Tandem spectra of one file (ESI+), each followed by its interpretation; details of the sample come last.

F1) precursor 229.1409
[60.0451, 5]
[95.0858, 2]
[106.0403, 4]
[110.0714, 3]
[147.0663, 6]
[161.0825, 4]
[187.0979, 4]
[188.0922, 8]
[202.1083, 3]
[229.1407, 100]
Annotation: Fragments with one fitting formula: 110.0714 C5H8N3+, 106.0403 C5H4N3+. It comes off at 637 s.

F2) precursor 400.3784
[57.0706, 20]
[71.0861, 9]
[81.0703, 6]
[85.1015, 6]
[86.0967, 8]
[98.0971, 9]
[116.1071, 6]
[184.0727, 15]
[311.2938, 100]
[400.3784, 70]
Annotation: Likely formula C24H50NO3 ([M]+, ion C24H50NO3+). It comes off at 433 s.

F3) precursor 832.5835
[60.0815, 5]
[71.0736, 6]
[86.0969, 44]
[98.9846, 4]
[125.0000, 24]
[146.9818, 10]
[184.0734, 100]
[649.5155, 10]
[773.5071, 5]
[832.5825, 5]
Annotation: Ion formula probably C46H84NNaO8P+. Class: Glycerophospholipids. It comes off at 515 s.
Assigned peaks: m/z 60.0815 C3H10N+; m/z 86.0969 C5H12N+; m/z 146.9818 C2H5NaO4P+; m/z 832.5825 C46H84NNaO8P+ (precursor)

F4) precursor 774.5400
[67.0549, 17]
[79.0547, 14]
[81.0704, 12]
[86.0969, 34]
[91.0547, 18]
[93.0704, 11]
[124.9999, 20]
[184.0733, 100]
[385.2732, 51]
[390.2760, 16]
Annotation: Ion formula probably C45H77NO7P+. This scan alone may not settle the call. It comes off at 560 s.
Assigned peaks: m/z 67.0549 C5H7+; m/z 79.0547 C6H7+; m/z 81.0704 C6H9+; m/z 86.0969 C5H12N+; m/z 91.0547 C7H7+; m/z 93.0704 C7H9+; m/z 124.9999 C2H6O4P+; m/z 184.0733 C5H15NO4P+; m/z 390.2760 C24H38O4+•

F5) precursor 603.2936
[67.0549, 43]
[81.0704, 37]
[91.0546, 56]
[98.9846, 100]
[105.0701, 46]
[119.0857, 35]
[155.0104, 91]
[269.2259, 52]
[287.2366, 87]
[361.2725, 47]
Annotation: Ion formula probably C29H48O11P+. It comes off at 451 s.
Assigned peaks: m/z 67.0549 C5H7+; m/z 81.0704 C6H9+; m/z 91.0546 C7H7+; m/z 98.9846 H4O4P+; m/z 105.0701 C8H9+; m/z 119.0857 C9H11+; m/z 155.0104 C3H8O5P+; m/z 269.2259 C20H29+; m/z 287.2366 C20H31O+

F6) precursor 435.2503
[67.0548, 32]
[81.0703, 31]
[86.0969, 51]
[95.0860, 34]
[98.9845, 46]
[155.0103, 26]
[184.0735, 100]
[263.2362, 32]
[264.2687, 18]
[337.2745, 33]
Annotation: Neutral losses: H3PO4 to 337.2745. Fragments with one fitting formula: 95.0860 C7H11+, 86.0969 C5H12N+, 81.0703 C6H9+, 67.0548 C5H7+. It comes off at 455 s.

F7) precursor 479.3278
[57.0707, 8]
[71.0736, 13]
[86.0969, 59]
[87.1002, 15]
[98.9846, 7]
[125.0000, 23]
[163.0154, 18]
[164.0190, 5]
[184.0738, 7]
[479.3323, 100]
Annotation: Fragments with one fitting formula: 86.0969 C5H12N+, 57.0707 C4H9+. It comes off at 395 s.

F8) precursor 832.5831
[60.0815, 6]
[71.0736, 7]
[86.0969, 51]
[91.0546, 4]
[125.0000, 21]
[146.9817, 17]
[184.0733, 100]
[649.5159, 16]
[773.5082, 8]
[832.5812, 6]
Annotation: Ion formula probably C46H84NNaO8P+. Class: Glycerophospholipids. It comes off at 491 s.
Assigned peaks: m/z 60.0815 C3H10N+; m/z 86.0969 C5H12N+; m/z 91.0546 C7H7+; m/z 146.9817 C2H5NaO4P+; m/z 773.5082 C43H75NaO8P+ loss of C3H9N; m/z 832.5812 C46H84NNaO8P+ (precursor)

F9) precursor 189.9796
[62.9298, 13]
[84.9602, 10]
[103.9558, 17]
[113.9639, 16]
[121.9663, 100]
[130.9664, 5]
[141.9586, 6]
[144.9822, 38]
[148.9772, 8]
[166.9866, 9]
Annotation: Reads as inorganic or metal-containing ion. It comes off at 733 s.

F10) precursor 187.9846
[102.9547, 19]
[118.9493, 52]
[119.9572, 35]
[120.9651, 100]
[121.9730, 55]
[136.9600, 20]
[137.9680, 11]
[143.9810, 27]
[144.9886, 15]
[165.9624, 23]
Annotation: Reads as inorganic or metal-containing ion. It comes off at 455 s.

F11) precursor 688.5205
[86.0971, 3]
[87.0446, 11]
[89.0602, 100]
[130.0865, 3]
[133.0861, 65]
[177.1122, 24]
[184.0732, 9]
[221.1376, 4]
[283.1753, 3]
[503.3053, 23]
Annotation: Likely formula C34H70O12 ([M+NH4]+, ion C34H74NO12+). Class: Organooxygen compounds. It comes off at 440 s.
Candidates for C34H70O12 [M+NH4]+, with the chance of each: 36% CCCCCCCCCCCCOCCOCCOCCOCCOCCOCCOCCOCCOCCOCCOCCO; 4% CCCCCCCCCCC(C)OCCOCCOCCOCCOCCOCCOCCOCCOCCOCCOCCO (in silico); 60% other
Assigned peaks: m/z 87.0446 C4H7O2+; m/z 89.0602 C4H9O2+; m/z 133.0861 C6H13O3+; m/z 177.1122 C8H17O4+; m/z 503.3053 C22H47O12+

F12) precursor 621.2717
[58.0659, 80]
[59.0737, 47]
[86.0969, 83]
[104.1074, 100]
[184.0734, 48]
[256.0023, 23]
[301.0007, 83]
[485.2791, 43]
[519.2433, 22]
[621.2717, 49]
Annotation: Fragments with one fitting formula: 104.1074 C5H14NO+, 86.0969 C5H12N+, 58.0659 C3H8N+. It comes off at 404 s.

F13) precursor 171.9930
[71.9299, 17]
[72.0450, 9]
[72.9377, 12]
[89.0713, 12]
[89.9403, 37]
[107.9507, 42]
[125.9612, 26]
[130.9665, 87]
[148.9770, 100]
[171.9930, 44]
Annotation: Reads as inorganic or metal-containing ion. It comes off at 476 s.

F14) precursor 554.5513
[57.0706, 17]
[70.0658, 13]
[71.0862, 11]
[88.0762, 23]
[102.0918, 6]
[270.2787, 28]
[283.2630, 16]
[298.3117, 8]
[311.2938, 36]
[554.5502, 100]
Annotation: Composition C35H72NO3+; not identified further. It comes off at 541 s.
Assigned peaks: m/z 57.0706 C4H9+; m/z 71.0862 C5H11+; m/z 270.2787 C17H36NO+; m/z 283.2630 C18H35O2+; m/z 298.3117 C19H40NO+; m/z 554.5502 C35H72NO3+ (precursor)

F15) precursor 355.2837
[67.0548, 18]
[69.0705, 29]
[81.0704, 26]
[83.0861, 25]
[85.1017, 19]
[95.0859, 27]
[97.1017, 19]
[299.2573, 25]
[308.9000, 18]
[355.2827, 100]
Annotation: Fragments with one fitting formula: 97.1017 C7H13+, 95.0859 C7H11+, 85.1017 C6H13+, 83.0861 C6H11+, 81.0704 C6H9+, 69.0705 C5H9+, 67.0548 C5H7+. It comes off at 425 s.

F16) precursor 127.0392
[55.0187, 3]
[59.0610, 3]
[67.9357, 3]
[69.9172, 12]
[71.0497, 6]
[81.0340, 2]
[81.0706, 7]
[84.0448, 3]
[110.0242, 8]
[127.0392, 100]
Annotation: Composition C6H7O3+; not identified further. It comes off at 495 s.

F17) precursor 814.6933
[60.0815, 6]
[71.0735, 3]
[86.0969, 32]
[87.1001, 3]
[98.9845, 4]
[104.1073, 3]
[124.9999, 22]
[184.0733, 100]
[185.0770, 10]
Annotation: Fragments with one fitting formula: 86.0969 C5H12N+, 60.0815 C3H10N+. It comes off at 530 s.

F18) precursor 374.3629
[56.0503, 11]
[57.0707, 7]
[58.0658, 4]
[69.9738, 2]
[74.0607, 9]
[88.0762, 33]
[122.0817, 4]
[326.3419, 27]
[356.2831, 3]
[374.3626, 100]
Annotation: Tentatively N,N-bis(2-hydroxyethyl)octadecan-1-amine oxide, CCCCCCCCCCCCCCCCCC[N+]([O-])(CCO)CCO or a related isomer (C22H47NO3, [M+H]+). Class: Organonitrogen compounds. It comes off at 413 s.
Candidates for C22H47NO3 [M+H]+, with the chance of each: 57% N,N-bis(2-hydroxyethyl)octadecan-1-amine oxide, CCCCCCCCCCCCCCCCCC[N+]([O-])(CCO)CCO; 43% other
Assigned peaks: m/z 56.0503 C3H6N+; m/z 57.0707 C4H9+; m/z 58.0658 C3H8N+; m/z 74.0607 C3H8NO+; m/z 88.0762 C4H10NO+; m/z 122.0817 C4H12NO3+; m/z 326.3419 C21H44NO+ loss of CH4O2; m/z 374.3626 C22H48NO3+ (precursor)

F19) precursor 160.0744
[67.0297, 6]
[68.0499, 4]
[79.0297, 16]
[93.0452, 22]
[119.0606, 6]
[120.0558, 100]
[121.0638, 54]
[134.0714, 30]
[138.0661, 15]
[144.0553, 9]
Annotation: Fragments with one fitting formula: 144.0553 C8H6N3+, 120.0558 C6H6N3+, 119.0606 C7H7N2+, 93.0452 C5H5N2+. It comes off at 724 s.

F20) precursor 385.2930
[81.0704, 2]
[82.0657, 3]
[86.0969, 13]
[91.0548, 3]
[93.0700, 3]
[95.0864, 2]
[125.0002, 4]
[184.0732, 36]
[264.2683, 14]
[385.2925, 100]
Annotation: Fragments with one fitting formula: 95.0864 C7H11+, 93.0700 C7H9+, 91.0548 C7H7+, 86.0969 C5H12N+, 82.0657 C5H8N+, 81.0704 C6H9+. It comes off at 447 s.

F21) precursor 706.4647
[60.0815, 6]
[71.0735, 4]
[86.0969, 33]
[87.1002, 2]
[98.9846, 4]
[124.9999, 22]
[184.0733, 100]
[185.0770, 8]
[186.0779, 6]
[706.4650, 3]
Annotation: Composition C36H69NO10P+; not identified further. Class: Glycerophospholipids. It comes off at 461 s.
Assigned peaks: m/z 60.0815 C3H10N+; m/z 86.0969 C5H12N+; m/z 124.9999 C2H6O4P+; m/z 184.0733 C5H15NO4P+; m/z 706.4650 C36H69NO10P+ (precursor)

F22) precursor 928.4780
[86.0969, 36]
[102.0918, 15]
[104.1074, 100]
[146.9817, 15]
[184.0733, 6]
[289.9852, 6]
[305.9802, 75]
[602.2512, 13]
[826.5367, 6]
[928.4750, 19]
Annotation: Fragments with one fitting formula: 104.1074 C5H14NO+, 102.0918 C5H12NO+, 86.0969 C5H12N+. It comes off at 579 s.

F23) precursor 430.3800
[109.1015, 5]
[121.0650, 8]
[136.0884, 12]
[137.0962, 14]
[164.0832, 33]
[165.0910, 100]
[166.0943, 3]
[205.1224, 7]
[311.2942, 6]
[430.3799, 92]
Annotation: Fragments with one fitting formula: 121.0650 C8H9O+. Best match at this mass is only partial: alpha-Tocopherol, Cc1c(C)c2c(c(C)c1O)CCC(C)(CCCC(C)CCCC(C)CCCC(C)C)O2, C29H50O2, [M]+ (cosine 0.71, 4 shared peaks). It comes off at 624 s.

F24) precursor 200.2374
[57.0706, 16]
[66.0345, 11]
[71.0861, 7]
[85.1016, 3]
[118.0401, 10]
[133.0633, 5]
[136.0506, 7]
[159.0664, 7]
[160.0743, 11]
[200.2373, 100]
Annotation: Composition C13H30N+; not identified further. It comes off at 685 s.

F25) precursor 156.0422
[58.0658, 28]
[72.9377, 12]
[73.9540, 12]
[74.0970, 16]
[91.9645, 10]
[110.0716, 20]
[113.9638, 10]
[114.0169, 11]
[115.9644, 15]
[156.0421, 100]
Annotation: Ion formula probably C3H11NO4P+. It comes off at 727 s.

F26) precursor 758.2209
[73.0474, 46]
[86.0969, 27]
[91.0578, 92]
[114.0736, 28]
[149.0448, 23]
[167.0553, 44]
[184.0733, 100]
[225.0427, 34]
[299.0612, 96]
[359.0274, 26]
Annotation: Fragments with one fitting formula: 86.0969 C5H12N+. It comes off at 690 s.

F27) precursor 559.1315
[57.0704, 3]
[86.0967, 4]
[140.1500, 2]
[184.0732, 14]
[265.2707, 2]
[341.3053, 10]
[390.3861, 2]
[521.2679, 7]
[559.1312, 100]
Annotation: Fragments with one fitting formula: 86.0967 C5H12N+, 57.0704 C4H9+. It comes off at 521 s.

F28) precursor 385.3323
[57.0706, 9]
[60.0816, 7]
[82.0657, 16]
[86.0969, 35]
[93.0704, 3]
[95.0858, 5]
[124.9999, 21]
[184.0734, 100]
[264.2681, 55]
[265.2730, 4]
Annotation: Fragments with one fitting formula: 95.0858 C7H11+, 86.0969 C5H12N+, 82.0657 C5H8N+, 60.0816 C3H10N+, 57.0706 C4H9+. It comes off at 498 s.

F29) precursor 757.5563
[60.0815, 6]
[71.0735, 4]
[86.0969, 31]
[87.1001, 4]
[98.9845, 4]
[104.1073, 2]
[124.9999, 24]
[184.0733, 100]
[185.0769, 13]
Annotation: Lipid PC 34:3 (C42H78NO8P, [M+H]+); chains and positions are not fixed. The selected precursor is its M+1 isotope peak. It comes off at 542 s.

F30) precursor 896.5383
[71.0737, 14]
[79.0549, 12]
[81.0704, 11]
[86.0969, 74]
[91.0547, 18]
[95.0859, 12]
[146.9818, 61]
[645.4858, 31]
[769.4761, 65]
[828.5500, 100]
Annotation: Fragments with one fitting formula: 95.0859 C7H11+, 91.0547 C7H7+, 86.0969 C5H12N+, 81.0704 C6H9+, 79.0549 C6H7+. It comes off at 598 s.

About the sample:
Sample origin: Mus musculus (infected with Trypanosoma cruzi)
Acquired on: Q Exactive
Preparation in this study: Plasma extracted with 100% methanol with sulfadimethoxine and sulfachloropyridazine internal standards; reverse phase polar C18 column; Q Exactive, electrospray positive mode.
Material: blood plasma
Health: acute Chagas disease
Treatment: carnitine
Latitude and longitude as deposited: 35.19 N, 97.44 W
Extract: methanol (100%)
Method: polar C18, positive mode, Q Exactive
Project: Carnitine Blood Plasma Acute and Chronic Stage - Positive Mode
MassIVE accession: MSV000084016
